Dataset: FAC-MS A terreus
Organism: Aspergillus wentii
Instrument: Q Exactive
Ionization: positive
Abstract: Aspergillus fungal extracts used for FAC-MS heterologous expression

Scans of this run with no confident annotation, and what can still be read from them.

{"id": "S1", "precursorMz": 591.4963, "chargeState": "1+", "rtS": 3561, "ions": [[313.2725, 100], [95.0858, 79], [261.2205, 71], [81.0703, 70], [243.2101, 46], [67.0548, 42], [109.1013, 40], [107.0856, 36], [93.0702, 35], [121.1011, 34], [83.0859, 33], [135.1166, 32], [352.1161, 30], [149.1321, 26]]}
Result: Low-mass fragments fit 149.1321 C11H17+, 135.1166 C10H15+, 109.1013 C8H13+, 107.0856 C8H11+, 95.0858 C7H11+, 93.0702 C7H9+.

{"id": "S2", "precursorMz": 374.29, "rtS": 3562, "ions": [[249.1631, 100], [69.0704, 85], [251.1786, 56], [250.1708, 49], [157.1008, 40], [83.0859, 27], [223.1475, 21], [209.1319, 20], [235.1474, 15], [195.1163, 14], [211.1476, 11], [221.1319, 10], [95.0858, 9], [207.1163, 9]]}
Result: Low-mass fragments fit 157.1008 C12H13+, 95.0858 C7H11+.

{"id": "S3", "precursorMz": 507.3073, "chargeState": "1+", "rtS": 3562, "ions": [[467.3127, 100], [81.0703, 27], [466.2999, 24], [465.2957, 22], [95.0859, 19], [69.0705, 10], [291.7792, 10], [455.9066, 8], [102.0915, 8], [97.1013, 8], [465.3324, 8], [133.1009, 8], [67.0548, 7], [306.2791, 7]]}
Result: Low-mass fragments fit 133.1009 C10H13+, 102.0915 C5H12NO+, 97.1013 C7H13+, 95.0859 C7H11+.
